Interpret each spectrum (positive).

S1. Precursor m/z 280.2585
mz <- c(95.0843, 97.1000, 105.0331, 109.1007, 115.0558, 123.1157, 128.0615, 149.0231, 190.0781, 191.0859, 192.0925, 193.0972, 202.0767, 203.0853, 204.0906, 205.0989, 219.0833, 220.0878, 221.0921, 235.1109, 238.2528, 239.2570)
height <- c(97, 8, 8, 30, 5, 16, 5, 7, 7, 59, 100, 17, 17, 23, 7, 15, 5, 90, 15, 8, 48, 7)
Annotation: Best ion formula, uncertain: C18H34NO+. This scan alone may not settle the call. Much of the strong signal is not assigned to this ion. RT 11.0 min.

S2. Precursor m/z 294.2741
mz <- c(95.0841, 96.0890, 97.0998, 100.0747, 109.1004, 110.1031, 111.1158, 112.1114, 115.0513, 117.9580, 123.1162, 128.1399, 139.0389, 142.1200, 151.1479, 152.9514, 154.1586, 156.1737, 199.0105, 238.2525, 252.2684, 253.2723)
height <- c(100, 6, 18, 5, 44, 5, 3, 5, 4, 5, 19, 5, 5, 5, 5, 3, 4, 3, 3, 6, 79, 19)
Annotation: Tentative formulas, best first: C19H36NO+, score 0.29. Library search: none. RT 11.5 min.

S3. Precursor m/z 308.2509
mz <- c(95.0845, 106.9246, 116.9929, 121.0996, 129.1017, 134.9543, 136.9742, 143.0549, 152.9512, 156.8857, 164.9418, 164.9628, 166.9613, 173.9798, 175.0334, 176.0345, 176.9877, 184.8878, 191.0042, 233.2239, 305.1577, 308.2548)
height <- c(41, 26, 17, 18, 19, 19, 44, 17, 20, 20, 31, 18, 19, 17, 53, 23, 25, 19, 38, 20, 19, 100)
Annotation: Ion formula C17H35NNaO2+; adduct and structure open. This ion alone may not settle the call. Much of the strong signal is not assigned to this ion. RT 11.1 min.

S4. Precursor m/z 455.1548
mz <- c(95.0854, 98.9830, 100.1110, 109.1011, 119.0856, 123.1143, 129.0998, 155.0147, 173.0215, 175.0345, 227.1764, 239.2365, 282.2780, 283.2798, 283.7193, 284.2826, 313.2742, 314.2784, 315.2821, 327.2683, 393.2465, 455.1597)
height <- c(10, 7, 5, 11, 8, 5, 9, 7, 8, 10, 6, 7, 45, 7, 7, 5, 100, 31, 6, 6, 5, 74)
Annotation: Low-mass fragments fit 109.1011 C8H13+, 100.1110 C6H14N+. No formula scored well. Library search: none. RT 10.6 min.

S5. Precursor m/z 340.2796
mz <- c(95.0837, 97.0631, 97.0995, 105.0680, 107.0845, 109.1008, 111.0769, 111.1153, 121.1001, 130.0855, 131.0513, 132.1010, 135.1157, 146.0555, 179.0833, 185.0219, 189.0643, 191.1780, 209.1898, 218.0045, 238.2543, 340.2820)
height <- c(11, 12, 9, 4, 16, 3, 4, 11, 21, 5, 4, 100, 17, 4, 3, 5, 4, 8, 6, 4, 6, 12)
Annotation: Tentatively the lipid FA 14:1 amide of leucine (C20H37NO3, [M+H]+). Confidence 0.58. RT 11.0 min.
Assigned peaks: m/z 95.0837 C7H11+; m/z 97.0631 C6H9O+; m/z 97.0995 C7H13+; m/z 105.0680 C8H9+; m/z 107.0845 C8H11+; m/z 111.1153 C8H15+; m/z 121.1001 C9H13+; m/z 130.0855 C6H12NO2+; m/z 132.1010 C6H14NO2+; m/z 135.1157 C10H15+; m/z 191.1780 C14H23+; m/z 209.1898 C14H25O+; m/z 238.2543 C16H32N+; m/z 340.2820 C20H38NO3+ precursor

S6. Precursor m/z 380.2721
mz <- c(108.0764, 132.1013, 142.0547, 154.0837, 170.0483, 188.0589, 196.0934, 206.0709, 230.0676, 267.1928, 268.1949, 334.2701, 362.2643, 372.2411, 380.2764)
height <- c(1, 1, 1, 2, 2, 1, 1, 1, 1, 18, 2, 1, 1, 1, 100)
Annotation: Tentatively 3-hydroxytetradecanoyl leucine, CCCCCCCCCCCC(O)CC(=O)NC(CC(C)C)C(=O)O or a related isomer (C20H39NO4, [M+Na]+). Confidence 0.54. RT 10.9 min.
Assigned peaks: m/z 108.0764 C5H11NNa+; m/z 132.1013 C6H14NO2+; m/z 362.2643 C20H37NNaO3+; m/z 380.2764 C20H39NNaO4+ precursor
Possible structures for C20H39NO4 [M+Na]+ (probability): 3-hydroxytetradecanoyl leucine, CCCCCCCCCCCC(O)CC(=O)NC(CC(C)C)C(=O)O (0.32); none of these (0.68)

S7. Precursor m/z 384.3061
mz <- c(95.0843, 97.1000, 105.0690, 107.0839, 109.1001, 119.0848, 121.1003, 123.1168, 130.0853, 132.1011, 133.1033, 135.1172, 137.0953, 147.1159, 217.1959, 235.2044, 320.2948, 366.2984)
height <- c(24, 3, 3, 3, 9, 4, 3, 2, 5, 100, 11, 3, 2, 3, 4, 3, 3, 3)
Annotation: Best ion formula, uncertain: C22H42NO4+. Confidence 0.89. RT 11.2 min.
Assigned peaks: m/z 95.0843 C7H11+; m/z 109.1001 C8H13+; m/z 130.0853 C6H12NO2+; m/z 132.1011 C6H14NO2+

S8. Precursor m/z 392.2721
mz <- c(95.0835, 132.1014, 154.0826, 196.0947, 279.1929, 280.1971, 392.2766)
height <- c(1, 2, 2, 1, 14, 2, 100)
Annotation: Best ion formula, uncertain: C21H39NNaO4+. This ion alone may not settle the call. Confidence 0.72. RT 11.0 min.
Assigned peaks: m/z 132.1014 C6H14NO2+; m/z 154.0826 C6H13NNaO2+; m/z 392.2766 C21H39NNaO4+ precursor

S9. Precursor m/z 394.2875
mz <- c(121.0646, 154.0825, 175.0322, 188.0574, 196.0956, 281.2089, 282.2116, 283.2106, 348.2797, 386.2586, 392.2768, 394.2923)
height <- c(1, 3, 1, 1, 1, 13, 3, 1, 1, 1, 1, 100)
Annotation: Ion C21H41NNaO4+, likely [M+Na]+ of C21H41NO4; structure open. Likely class: Carboxylic acids and derivatives. Confidence 0.87. RT 11.4 min.
Assigned peaks: m/z 121.0646 C8H9O+; m/z 154.0825 C6H13NNaO2+; m/z 394.2923 C21H41NNaO4+ precursor
Possible structures for C21H41NO4 [M+Na]+ (probability): CCCCCCCCCCCCC(O)CC(=O)NC(CC(C)C)C(=O)O (in silico) (0.16); CCCCCCCCCCCCC(O)CC(=O)NC(C(=O)O)C(C)CC (in silico) (0.03); none of these (0.81)

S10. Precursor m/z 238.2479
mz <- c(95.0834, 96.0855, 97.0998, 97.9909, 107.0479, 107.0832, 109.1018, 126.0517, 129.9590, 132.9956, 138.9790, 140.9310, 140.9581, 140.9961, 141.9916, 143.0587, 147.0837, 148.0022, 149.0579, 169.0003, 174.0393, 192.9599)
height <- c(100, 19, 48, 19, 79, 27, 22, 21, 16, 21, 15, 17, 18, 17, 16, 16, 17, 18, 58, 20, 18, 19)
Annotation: No formula scored well. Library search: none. RT 11.1 min.

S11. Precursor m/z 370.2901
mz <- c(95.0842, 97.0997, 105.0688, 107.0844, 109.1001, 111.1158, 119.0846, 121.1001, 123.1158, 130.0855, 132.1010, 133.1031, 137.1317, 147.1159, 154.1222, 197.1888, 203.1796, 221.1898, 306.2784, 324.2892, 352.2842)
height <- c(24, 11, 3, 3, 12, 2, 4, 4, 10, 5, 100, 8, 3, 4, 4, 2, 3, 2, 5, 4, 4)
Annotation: Best ion formula, uncertain: C21H40NO4+. Likely class: Carboxylic acids and derivatives. Confidence 0.80. RT 10.9 min.
Assigned peaks: m/z 95.0842 C7H11+; m/z 97.0997 C7H13+; m/z 109.1001 C8H13+; m/z 119.0846 C9H11+; m/z 121.1001 C9H13+; m/z 123.1158 C9H15+; m/z 130.0855 C6H12NO2+; m/z 132.1010 C6H14NO2+; m/z 147.1159 C11H15+; m/z 306.2784 C20H36NO+; m/z 352.2842 C21H38NO3+

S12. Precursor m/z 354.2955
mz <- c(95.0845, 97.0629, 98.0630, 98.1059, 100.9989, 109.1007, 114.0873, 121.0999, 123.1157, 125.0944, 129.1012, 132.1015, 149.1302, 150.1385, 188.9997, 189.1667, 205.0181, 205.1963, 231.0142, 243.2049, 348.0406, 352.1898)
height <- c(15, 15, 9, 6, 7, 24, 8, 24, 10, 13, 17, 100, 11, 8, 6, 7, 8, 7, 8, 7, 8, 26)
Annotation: Ion formula C21H40NO3+; adduct and structure open. This scan alone may not settle the call. Confidence 0.95. RT 11.4 min.
Assigned peaks: m/z 95.0845 C7H11+; m/z 97.0629 C6H9O+; m/z 109.1007 C8H13+; m/z 121.0999 C9H13+; m/z 123.1157 C9H15+; m/z 125.0944 C8H13O+; m/z 132.1015 C6H14NO2+; m/z 149.1302 C11H17+; m/z 205.1963 C15H25+

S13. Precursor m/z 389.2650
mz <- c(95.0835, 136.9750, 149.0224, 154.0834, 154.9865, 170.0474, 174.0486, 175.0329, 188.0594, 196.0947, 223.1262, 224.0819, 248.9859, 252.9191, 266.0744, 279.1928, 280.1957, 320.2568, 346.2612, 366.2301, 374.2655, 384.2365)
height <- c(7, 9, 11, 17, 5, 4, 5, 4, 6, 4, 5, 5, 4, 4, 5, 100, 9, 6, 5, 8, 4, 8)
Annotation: Best ion formula, uncertain: C24H37O4+. This ion alone may not settle the call. Confidence 0.58. RT 10.8 min.
Assigned peaks: m/z 95.0835 C7H11+; m/z 149.0224 C8H5O3+; m/z 279.1928 C17H27O3+

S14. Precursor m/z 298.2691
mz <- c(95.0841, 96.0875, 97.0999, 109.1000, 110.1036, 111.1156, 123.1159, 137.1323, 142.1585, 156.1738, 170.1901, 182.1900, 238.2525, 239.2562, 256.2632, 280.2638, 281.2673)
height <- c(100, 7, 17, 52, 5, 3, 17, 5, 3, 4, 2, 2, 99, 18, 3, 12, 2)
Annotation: Ion C18H36NO2+, likely [M+H]+ of C18H35NO2; structure open. Confidence 0.73. RT 11.0 min.
Assigned peaks: m/z 95.0841 C7H11+; m/z 97.0999 C7H13+; m/z 109.1000 C8H13+; m/z 123.1159 C9H15+; m/z 137.1323 C10H17+; m/z 238.2525 C16H32N+; m/z 280.2638 C18H34NO+
Possible structures for C18H35NO2 [M+H]+ (probability): CC(=O)NCCCCCCCC=CCCCCCCCO (in silico) (0.12); C=CCCCCCCCCCCCC(O)C(C)NC(C)=O (in silico) (0.03); none of these (0.85)

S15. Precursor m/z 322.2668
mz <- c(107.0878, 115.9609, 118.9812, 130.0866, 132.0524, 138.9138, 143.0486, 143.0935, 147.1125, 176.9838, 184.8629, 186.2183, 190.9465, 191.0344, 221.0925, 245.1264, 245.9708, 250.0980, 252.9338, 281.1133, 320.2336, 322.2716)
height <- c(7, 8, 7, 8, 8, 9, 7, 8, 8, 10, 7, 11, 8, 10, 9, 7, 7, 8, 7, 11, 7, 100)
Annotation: Best ion formula, uncertain: C18H37NNaO2+. This ion alone may not settle the call. RT 11.6 min.

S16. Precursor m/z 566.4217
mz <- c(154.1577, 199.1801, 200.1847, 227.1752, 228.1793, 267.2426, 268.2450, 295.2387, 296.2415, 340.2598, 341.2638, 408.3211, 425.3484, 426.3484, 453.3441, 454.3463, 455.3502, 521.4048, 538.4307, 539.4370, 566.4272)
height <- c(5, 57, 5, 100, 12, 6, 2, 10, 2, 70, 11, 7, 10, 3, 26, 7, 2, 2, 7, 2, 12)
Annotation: Tentatively Viscumamide, CCC(C)C1NC(=O)C(CC(C)C)NC(=O)C(C(C)CC)NC(=O)C(CC(C)C)NC(=O)C(CC(C)C)NC1=O or a related isomer (C30H55N5O5, [M+H]+). Confidence 0.52. RT 10.6 min.
Assigned peaks: m/z 154.1577 C10H20N+; m/z 199.1801 C11H23N2O+; m/z 227.1752 C12H23N2O2+; m/z 267.2426 C16H31N2O+; m/z 340.2598 C18H34N3O3+; m/z 538.4307 C29H56N5O4+; m/z 566.4272 C30H56N5O5+ precursor
Possible structures for C30H55N5O5 [M+H]+ (probability): CC(C)CC1NC(=O)C(CC(C)C)NC(=O)C(CC(C)C)NC(=O)C(CC(C)C)NC(=O)C(CC(C)C)NC1=O (0.19); Viscumamide, CCC(C)C1NC(=O)C(CC(C)C)NC(=O)C(C(C)CC)NC(=O)C(CC(C)C)NC(=O)C(CC(C)C)NC1=O (0.13); Clavatustide C, CCC(C)C1NC(=O)C(CC(C)C)NC(=O)C(CC(C)C)NC(=O)C(CC(C)C)NC(=O)C(C(C)CC)NC1=O (0.07); Cyclo-(L-Ile-Leu-Leu-Leu-Leu), CCC(C)C1NC(=O)C(CC(C)C)NC(=O)C(CC(C)C)NC(=O)C(CC(C)C)NC(=O)C(CC(C)C)NC1=O (0.07); none of these (0.54)

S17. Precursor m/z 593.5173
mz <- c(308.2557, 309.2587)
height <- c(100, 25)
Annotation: Tentative formulas, best first: C36H69N2O4+, score 0.12. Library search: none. RT 11.2 min.

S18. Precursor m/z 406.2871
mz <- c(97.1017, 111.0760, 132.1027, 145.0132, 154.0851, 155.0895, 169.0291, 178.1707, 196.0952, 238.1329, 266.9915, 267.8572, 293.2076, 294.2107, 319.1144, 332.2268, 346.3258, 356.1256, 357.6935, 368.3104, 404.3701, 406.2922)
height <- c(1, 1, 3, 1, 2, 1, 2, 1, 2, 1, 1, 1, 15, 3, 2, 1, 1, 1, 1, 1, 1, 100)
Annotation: Ion C22H41NNaO4+, likely [M+Na]+ of C22H41NO4; structure open. This ion alone may not settle the call. Confidence 0.70. RT 11.4 min.
Assigned peaks: m/z 97.1017 C7H13+; m/z 111.0760 C5H12NaO+; m/z 132.1027 C6H14NO2+; m/z 154.0851 C8H12NO2+; m/z 406.2922 C22H41NNaO4+ precursor

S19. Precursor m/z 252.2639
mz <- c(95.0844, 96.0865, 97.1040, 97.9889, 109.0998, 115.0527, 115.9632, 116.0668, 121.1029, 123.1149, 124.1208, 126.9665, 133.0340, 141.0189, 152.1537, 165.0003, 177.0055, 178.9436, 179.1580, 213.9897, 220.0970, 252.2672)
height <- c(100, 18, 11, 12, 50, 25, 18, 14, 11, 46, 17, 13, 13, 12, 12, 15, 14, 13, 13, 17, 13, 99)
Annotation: Tentative formulas, best first: C17H34N+, score 0.22. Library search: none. RT 11.5 min.

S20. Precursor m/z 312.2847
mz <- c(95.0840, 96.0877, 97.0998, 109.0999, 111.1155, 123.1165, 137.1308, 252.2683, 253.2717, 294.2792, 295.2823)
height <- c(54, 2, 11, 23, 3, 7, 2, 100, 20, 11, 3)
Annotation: Low-mass fragments fit 97.0998 C7H13+. Tentative formulas, best first: C19H38NO2+, score 0.31. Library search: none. RT 11.7 min.

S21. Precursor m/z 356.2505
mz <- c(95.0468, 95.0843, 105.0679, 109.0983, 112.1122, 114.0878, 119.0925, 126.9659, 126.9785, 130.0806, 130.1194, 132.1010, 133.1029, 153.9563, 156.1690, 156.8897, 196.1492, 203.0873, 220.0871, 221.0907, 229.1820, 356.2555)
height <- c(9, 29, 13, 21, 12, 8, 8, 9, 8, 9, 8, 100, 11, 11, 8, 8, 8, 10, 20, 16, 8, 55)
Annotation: Ion C21H35NNaO2+, likely [M+Na]+ of C21H35NO2; structure open. This ion alone may not settle the call. Confidence 0.90. RT 10.9 min.
Assigned peaks: m/z 112.1122 C7H14N+; m/z 132.1010 C6H14NO2+; m/z 356.2555 C21H35NNaO2+ precursor

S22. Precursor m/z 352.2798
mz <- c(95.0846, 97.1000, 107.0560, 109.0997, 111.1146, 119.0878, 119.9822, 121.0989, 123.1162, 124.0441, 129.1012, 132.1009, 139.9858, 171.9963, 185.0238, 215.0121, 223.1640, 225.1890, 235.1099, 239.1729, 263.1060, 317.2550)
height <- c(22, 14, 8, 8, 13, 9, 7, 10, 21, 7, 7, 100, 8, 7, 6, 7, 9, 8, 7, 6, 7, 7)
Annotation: Best ion formula, uncertain: C21H38NO3+. Confidence 0.79. RT 11.0 min.
Assigned peaks: m/z 95.0846 C7H11+; m/z 97.1000 C7H13+; m/z 109.0997 C8H13+; m/z 111.1146 C8H15+; m/z 121.0989 C9H13+; m/z 123.1162 C9H15+; m/z 132.1009 C6H14NO2+

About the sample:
Source: Photorhabdus or Xenorhabdus
MS platform: impact
Preparation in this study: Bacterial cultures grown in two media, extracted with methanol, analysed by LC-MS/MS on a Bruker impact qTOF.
Material: bacterial culture extract
Extract: methanol
Method: Bruker impact qTOF LC-MS/MS
Dataset: PhotoXeno Thai screen
